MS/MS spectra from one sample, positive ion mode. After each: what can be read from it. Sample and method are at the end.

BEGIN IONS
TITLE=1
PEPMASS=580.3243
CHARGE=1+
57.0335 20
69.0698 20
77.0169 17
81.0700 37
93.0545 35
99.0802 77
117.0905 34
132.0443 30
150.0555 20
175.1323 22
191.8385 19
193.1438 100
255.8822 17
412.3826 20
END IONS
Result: By mass alone: 99.0802 C6H11O+, 93.0545 C3H9O3+, 81.0700 C6H9+, 69.0698 C5H9+, 57.0335 C3H5O+. Formula: undetermined. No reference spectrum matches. Observed at 94 s.

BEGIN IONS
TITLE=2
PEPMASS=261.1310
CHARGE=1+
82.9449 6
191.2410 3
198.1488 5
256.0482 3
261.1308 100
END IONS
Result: Tentative composition C10H22NaO6+. Another ion of the same compound would help confirm this. Observed at 103 s.

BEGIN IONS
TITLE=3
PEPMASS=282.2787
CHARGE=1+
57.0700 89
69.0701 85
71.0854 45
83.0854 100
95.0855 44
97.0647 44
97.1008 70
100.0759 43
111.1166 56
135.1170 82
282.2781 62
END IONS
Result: Ion C18H36NO+, likely [M+H]+ of C18H35NO; structure open. Likely class: Fatty Acyls. Observed at 798 s.
Peak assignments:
  282.2781: C18H36NO+ (precursor)
  135.1170: C10H15+ (C8H21NO lost)
  111.1166: C8H15+ (C10H21NO lost)
  100.0759: C5H10NO+ (C13H26 lost)
  97.1008: C7H13+ (C11H23NO lost)
  97.0647: C6H9O+ (C12H27N lost)
  95.0855: C7H11+ (C11H25NO lost)
  83.0854: C6H11+ (C12H25NO lost)
  71.0854: C5H11+
  69.0701: C5H9+
  57.0700: C4H9+

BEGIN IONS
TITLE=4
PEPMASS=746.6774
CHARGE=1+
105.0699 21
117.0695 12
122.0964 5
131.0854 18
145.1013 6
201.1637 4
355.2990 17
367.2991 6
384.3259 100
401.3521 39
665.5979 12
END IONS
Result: By mass alone: 145.1013 C11H13+, 131.0854 C10H11+, 117.0695 C9H9+, 105.0699 C8H9+. Tentative formulas, best first: C46H88N3O4+ 0.19. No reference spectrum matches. Observed at 694 s.

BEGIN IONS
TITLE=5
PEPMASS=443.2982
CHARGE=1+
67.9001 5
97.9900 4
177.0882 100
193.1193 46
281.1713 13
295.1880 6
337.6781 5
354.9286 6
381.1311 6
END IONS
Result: Tentative formulas, best first: C22H44NaO7+ 0.16. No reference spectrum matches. Observed at 149 s.

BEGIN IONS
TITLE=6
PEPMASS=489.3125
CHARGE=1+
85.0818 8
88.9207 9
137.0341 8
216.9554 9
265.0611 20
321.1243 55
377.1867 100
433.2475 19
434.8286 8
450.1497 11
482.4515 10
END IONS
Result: Ion C29H46O4P+, likely [M+H]+ of C29H45O4P; structure open. A better scan would help confirm this. Observed at 768 s.
Chance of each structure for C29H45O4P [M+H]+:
  bis(2,4-ditert-butylphenyl) methyl phosphate, COP(=O)(Oc1ccc(C(C)(C)C)cc1C(C)(C)C)Oc1ccc(C(C)(C)C)cc1C(C)(C)C 33%
  something else 67%
Peak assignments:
  377.1867: C21H30O4P+ (C8H16 lost)
  321.1243: C17H22O4P+ (C12H24 lost)
  265.0611: C13H14O4P+

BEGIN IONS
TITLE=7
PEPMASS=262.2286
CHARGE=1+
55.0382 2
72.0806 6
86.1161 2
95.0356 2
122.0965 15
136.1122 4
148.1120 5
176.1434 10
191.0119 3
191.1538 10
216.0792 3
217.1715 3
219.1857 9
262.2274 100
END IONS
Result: Neutral losses: C2H7N to 217.1715. By mass alone: 148.1120 C10H14N+, 136.1122 C9H14N+, 122.0965 C8H12N+, 72.0806 C4H10N+. Tentative formulas, best first: C16H28N3+ 0.37. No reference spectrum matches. Observed at 63 s.

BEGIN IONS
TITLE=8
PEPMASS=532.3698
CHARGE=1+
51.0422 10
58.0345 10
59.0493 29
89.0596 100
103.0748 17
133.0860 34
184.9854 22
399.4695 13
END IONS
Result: Ion C24H54NO11+, likely [M+NH4]+ of C24H50O11; structure open. Likely class: Organooxygen compounds. Observed at 99 s.
Chance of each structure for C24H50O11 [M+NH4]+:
  COCCOCCOCCOCCOCCOCCOCCOCCOCCOCCOC(C)C 17%
  something else 83%
Peak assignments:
  133.0860: C6H13O3+
  103.0748: C5H11O2+
  89.0596: C4H9O2+
  59.0493: C3H7O+

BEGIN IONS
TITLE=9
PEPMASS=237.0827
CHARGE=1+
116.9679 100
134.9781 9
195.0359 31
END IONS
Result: Probably not a sample metabolite as such: calcium adduct ion, CaC8H21O3S+. Observed at 760 s.

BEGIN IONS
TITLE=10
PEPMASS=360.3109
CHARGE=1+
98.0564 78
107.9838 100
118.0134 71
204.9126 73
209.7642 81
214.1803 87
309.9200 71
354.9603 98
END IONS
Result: Tentative composition C20H42NO4+. Observed at 336 s.

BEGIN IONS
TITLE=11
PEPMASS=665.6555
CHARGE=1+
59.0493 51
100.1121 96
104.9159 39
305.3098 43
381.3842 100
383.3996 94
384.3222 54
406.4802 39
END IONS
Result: Ion C42H85N2O3+, likely [M+H]+ of C42H84N2O3; structure open. Likely class: Fatty Acyls. A better scan would help confirm this. Observed at 785 s.
Chance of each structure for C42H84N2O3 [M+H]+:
  CCCCCCCCCCCCCCCCCC(=O)NCCCCCCNC(=O)CCCCCCCCCCC(O)CCCCCC (in silico) 16%
  CCCCCCCCCCCCCCCCCC(=O)NCCCCCCNC(=O)CC(O)CCCCCCCCCCCCCCC (in silico) 3%
  something else 81%
Peak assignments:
  383.3996: C24H51N2O+
  381.3842: C24H49N2O+
  100.1121: C6H14N+
  59.0493: C3H7O+

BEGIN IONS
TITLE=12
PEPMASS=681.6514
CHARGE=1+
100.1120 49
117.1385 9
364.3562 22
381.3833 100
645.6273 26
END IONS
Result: [M+H]+ of C42H84N2O4; a weak lead is CCCCCCC(O)CCCCCCCCCCC(=O)NCCCCCCNC(=O)CCCCCCCCCCC(O)CCCCCC or something close to it. Likely class: Fatty Acyls. Observed at 669 s.
Chance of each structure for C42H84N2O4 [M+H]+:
  CCCCCCC(O)CCCCCCCCCCC(=O)NCCCCCCNC(=O)CCCCCCCCCCC(O)CCCCCC 51%
  something else 49%
Peak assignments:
  645.6273: C42H81N2O2+ (2 H2O lost)
  381.3833: C24H49N2O+
  364.3562: C24H46NO+
  117.1385: C6H17N2+
  100.1120: C6H14N+

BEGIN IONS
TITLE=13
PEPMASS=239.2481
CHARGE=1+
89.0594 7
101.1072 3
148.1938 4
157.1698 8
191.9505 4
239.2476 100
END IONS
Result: Tentative composition C15H31N2+. Observed at 720 s.

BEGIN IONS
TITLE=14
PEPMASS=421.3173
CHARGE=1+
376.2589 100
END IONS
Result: Neutral losses: C2H7N to 376.2589. Tentative formulas, best first: C23H41N4O3+ 0.25. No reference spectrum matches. Observed at 111 s.

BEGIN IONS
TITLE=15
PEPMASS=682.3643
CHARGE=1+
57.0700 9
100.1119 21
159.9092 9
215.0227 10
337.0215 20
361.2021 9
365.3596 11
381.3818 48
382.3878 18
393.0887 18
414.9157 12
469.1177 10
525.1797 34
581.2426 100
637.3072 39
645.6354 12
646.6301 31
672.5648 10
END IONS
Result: Neutral losses: C2H7N to 637.3072. By mass alone: 100.1119 C6H14N+, 57.0700 C4H9+. Formula: undetermined. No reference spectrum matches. Observed at 320 s.

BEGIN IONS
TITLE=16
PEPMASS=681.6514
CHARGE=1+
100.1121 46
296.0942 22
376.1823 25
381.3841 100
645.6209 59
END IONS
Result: Tentative composition C42H85N2O4+. Observed at 360 s.
Chance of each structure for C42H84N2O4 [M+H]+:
  CCCCCCC(O)CCCCCCCCCCC(=O)NCCCCCCNC(=O)CCCCCCCCCCC(O)CCCCCC 30%
  something else 70%
Peak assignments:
  381.3841: C24H49N2O+
  100.1121: C6H14N+

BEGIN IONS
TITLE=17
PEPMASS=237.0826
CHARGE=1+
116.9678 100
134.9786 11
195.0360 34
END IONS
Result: Probably not a sample metabolite as such: calcium adduct ion, CaC8H21O3S+. Observed at 807 s.

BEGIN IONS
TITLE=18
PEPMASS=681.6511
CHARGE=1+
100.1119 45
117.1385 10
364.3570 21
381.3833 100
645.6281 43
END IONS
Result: [M+H]+ of C42H84N2O4; a weak lead is CCCCCCC(O)CCCCCCCCCCC(=O)NCCCCCCNC(=O)CCCCCCCCCCC(O)CCCCCC or something close to it. Likely class: Fatty Acyls. Observed at 713 s.
Chance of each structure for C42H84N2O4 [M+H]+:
  CCCCCCC(O)CCCCCCCCCCC(=O)NCCCCCCNC(=O)CCCCCCCCCCC(O)CCCCCC 51%
  something else 49%
Peak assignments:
  645.6281: C42H81N2O2+ (2 H2O lost)
  381.3833: C24H49N2O+
  364.3570: C24H46NO+
  117.1385: C6H17N2+
  100.1119: C6H14N+

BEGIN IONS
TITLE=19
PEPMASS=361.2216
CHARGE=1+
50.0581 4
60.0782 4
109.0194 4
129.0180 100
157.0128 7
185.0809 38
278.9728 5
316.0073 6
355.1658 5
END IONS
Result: Likely Tributyl citrate, CCCCOC(=O)CC(O)(CC(=O)OCCCC)C(=O)OCCCC or a close isomer (C18H32O7, [M+H]+). Likely class: Carboxylic acids and derivatives. Observed at 802 s.
Chance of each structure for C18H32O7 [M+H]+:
  Tributyl citrate, CCCCOC(=O)CC(O)(CC(=O)OCCCC)C(=O)OCCCC 40%
  tris(2-methylpropyl) 2-hydroxypropane-1,2,3-tricarboxylate, CC(C)COC(=O)CC(O)(CC(=O)OCC(C)C)C(=O)OCC(C)C 5%
  something else 55%
Peak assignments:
  185.0809: C9H13O4+ (C9H20O3 lost)
  157.0128: C6H5O5+
  129.0180: C5H5O4+

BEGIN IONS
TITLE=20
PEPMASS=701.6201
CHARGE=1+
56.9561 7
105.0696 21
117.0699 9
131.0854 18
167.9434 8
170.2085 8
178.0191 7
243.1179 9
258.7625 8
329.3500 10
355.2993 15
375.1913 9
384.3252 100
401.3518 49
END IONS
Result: [M+H]+ of C44H80N2O4; a weak lead is CCCCCCC(O)CCCCCCCCCCC(=O)NCc1cccc(CNC(=O)CCCCCCCCCCC(O)CCCCCC)c1 or something close to it. Observed at 178 s.
Chance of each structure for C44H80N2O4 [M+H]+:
  CCCCCCC(O)CCCCCCCCCCC(=O)NCc1cccc(CNC(=O)CCCCCCCCCCC(O)CCCCCC)c1 50%
  something else 50%
Peak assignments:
  401.3518: C26H45N2O+
  384.3252: C26H42NO+
  355.2993: C25H39O+
  131.0854: C10H11+
  117.0699: C9H9+
  105.0696: C8H9+

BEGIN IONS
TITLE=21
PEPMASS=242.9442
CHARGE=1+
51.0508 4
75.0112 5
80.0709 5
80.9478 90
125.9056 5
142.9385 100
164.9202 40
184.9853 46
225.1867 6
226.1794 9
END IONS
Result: Reads as inorganic or metal-containing ion. Observed at 98 s.

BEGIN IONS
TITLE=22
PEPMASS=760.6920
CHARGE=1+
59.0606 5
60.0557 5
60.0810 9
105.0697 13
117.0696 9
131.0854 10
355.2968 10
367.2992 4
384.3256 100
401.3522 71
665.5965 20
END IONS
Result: By mass alone: 131.0854 C10H11+, 117.0696 C9H9+, 105.0697 C8H9+, 60.0810 C3H10N+. Formula: undetermined. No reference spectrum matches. Observed at 824 s.

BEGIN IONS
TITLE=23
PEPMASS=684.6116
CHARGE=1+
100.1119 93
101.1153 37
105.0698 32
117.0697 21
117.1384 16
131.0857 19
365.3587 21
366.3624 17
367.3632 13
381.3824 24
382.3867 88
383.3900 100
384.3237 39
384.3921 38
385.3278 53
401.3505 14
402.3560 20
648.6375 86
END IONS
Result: By mass alone: 131.0857 C10H11+, 117.1384 C6H17N2+, 117.0697 C9H9+, 105.0698 C8H9+, 100.1119 C6H14N+. Formula: undetermined. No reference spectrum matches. The spectrum may be mixed. Observed at 819 s.

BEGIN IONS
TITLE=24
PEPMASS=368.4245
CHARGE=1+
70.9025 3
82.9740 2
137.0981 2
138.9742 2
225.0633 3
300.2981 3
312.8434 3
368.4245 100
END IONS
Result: Tentative composition C25H54N+. Observed at 812 s.

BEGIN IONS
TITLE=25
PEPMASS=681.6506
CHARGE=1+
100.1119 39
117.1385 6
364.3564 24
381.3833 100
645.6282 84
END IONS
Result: [M+H]+ of C42H84N2O4; a weak lead is CCCCCCC(O)CCCCCCCCCCC(=O)NCCCCCCNC(=O)CCCCCCCCCCC(O)CCCCCC or something close to it. Likely class: Fatty Acyls. Observed at 758 s.
Chance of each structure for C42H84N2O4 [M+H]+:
  CCCCCCC(O)CCCCCCCCCCC(=O)NCCCCCCNC(=O)CCCCCCCCCCC(O)CCCCCC 51%
  something else 49%
Peak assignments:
  645.6282: C42H81N2O2+ (2 H2O lost)
  381.3833: C24H49N2O+
  364.3564: C24H46NO+
  117.1385: C6H17N2+
  100.1119: C6H14N+

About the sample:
Organism or sample type: Homo sapiens
Acquired on: Thermo Q Exactive Orbitrap
Genotype: wild type
Strain: A549
Time: 24 hours
Material: lung cancer cells
Treatment: 13C3 serine tracer
Method: reversed phase C30, positive mode
Title: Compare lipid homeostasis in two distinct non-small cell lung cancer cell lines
